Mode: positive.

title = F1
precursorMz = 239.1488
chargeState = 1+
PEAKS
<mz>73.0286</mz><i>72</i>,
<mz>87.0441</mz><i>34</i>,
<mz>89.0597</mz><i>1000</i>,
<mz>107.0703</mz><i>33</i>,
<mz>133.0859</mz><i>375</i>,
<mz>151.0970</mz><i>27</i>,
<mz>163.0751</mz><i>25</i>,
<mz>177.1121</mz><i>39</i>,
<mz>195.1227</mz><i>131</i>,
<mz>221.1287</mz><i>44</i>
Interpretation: [M+H]+ of C10H22O6, probably pentaethylene glycol, OCCOCCOCCOCCOCCO. Estimated probability 0.86. Observed at 24 s.
Candidates for C10H22O6 [M+H]+, with the chance of each: pentaethylene glycol, OCCOCCOCCOCCOCCO 86% | not listed 14%
Annotated peaks: m/z 73.0286 C3H5O2+ (loss of C7H18O4) | m/z 89.0597 C4H9O2+ (loss of C6H14O4) | m/z 133.0859 C6H13O3+ (loss of C4H10O3) | m/z 195.1227 C8H19O5+ (loss of C2H4O)

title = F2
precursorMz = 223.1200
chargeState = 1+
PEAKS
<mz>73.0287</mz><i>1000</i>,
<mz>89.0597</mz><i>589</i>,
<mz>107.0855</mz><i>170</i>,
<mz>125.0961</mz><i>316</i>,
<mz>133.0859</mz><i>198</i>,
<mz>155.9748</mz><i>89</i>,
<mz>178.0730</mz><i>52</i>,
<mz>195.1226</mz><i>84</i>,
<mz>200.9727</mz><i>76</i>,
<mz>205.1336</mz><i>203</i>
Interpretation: By mass alone: 107.0855 C8H11+, 89.0597 C4H9O2+, 73.0287 C3H5O2+. Observed at 26 s.

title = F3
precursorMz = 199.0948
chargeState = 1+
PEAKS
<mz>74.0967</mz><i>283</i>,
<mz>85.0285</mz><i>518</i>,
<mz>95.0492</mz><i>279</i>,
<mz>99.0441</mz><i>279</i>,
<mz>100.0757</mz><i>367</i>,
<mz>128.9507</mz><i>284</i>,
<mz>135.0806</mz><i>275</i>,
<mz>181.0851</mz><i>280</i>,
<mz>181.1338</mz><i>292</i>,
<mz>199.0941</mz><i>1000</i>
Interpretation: Neutral losses: H2O to 181.0851. By mass alone: 135.0806 C9H11O+, 85.0285 C4H5O2+. Observed at 28 s.

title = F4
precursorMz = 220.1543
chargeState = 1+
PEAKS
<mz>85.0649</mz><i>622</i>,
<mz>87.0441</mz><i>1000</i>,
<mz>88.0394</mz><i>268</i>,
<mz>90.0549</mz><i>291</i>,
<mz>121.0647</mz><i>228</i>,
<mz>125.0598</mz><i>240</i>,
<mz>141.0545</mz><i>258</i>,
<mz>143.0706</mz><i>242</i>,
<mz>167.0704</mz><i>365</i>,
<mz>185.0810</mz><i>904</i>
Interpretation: Likely formula C10H21NO4 ([M+H]+, ion C10H22NO4+). A better scan would help confirm this. Estimated probability 0.75. Observed at 26 s.
Annotated peaks: m/z 85.0649 C5H9O+ (loss of C5H13NO3) | m/z 87.0441 C4H7O2+ (loss of C6H15NO2) | m/z 88.0394 C3H6NO2+ (loss of C7H16O2) | m/z 90.0549 C3H8NO2+ (loss of C7H14O2) | m/z 121.0647 C8H9O+ (loss of C2H13NO3) | m/z 125.0598 C7H9O2+ (loss of C3H13NO2) | m/z 143.0706 C7H11O3+ (loss of C3H11NO)

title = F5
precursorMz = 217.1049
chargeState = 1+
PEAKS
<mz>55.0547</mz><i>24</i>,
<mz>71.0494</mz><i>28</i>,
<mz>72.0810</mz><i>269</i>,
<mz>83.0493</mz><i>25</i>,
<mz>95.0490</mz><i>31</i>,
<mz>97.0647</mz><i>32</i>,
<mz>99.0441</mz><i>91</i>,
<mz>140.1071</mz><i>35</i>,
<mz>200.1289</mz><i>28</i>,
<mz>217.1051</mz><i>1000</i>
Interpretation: Tentatively Azimexon, CC(C)(N1CC1C#N)N1CC1C(N)=O (C9H14N4O, [M+Na]+). A better scan would help confirm this. Estimated probability 0.63. Observed at 25 s.
Candidates for C9H14N4O [M+Na]+, with the chance of each: Azimexon, CC(C)(N1CC1C#N)N1CC1C(N)=O 63% | not listed 37%
Annotated peaks: m/z 55.0547 C4H7+ (loss of C5H7N4NaO) | m/z 71.0494 C4H7O+ (loss of C5H7N4Na) | m/z 72.0810 C4H10N+ (loss of C5H4N3NaO) | m/z 83.0493 C5H7O+ (loss of C4H7N4Na) | m/z 95.0490 C6H7O+ (loss of C3H7N4Na) | m/z 97.0647 C6H9O+ (loss of C3H5N4Na) | m/z 140.1071 C8H14NO+ (loss of CN3Na) | m/z 217.1051 C9H14N4NaO+ precursor

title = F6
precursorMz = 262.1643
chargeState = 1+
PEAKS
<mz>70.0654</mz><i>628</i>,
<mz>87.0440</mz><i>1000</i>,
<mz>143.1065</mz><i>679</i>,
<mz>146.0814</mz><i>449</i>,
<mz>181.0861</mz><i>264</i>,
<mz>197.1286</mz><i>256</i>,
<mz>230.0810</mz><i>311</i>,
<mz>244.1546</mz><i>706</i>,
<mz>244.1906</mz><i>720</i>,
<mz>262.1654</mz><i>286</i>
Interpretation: Tentative composition C12H24NO5+. Estimated probability 0.84. Observed at 29 s.
Annotated peaks: m/z 70.0654 C4H8N+ (loss of C8H16O5) | m/z 87.0440 C4H7O2+ (loss of C8H17NO3) | m/z 143.1065 C8H15O2+ (loss of C4H9NO3) | m/z 146.0814 C6H12NO3+ (loss of C6H12O2) | m/z 181.0861 C10H13O3+ (loss of C2H11NO2) | m/z 244.1546 C12H22NO4+ (loss of H2O) | m/z 262.1654 C12H24NO5+ precursor

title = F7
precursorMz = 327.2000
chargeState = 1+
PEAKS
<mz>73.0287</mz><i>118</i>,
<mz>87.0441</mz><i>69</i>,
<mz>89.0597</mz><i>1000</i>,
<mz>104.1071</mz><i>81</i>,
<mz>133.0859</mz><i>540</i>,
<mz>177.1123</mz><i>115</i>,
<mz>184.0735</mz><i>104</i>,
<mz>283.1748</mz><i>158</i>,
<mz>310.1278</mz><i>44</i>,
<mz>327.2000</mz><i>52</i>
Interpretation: [M+H]+ of C14H30O8, probably heptaethylene glycol, OCCOCCOCCOCCOCCOCCOCCO. Estimated probability 0.73. Observed at 25 s.
Candidates for C14H30O8 [M+H]+, with the chance of each: heptaethylene glycol, OCCOCCOCCOCCOCCOCCOCCO 73% | not listed 27%
Annotated peaks: m/z 73.0287 C3H5O2+ | m/z 87.0441 C4H7O2+ | m/z 89.0597 C4H9O2+ | m/z 133.0859 C6H13O3+ (loss of C8H18O5) | m/z 177.1123 C8H17O4+ (loss of C6H14O4) | m/z 283.1748 C12H27O7+ (loss of C2H4O) | m/z 327.2000 C14H31O8+ precursor

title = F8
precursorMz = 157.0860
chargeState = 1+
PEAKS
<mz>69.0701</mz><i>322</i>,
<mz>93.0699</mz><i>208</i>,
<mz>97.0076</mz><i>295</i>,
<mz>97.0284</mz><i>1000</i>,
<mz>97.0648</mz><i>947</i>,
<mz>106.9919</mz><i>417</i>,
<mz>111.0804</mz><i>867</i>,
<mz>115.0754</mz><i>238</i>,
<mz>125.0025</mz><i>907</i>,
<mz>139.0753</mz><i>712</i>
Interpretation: Likely formula C8H12O3 ([M+H]+, ion C8H13O3+). Estimated probability 0.85. Observed at 26 s.
Annotated peaks: m/z 69.0701 C5H9+ (loss of C3H4O3) | m/z 93.0699 C7H9+ (loss of CH2O2 + H2O) | m/z 97.0284 C5H5O2+ (loss of C3H8O) | m/z 97.0648 C6H9O+ (loss of C2H4O2) | m/z 111.0804 C7H11O+ (loss of CH2O2) | m/z 115.0754 C6H11O2+ (loss of C2H2O) | m/z 139.0753 C8H11O2+ (loss of H2O)

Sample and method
Source given for the study: environmental samples
Instrument: Q Exactive
Preparation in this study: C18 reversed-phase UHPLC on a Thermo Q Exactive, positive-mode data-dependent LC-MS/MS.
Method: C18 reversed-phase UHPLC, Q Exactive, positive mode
Dataset: EMP 500 Metabolomics
Keywords: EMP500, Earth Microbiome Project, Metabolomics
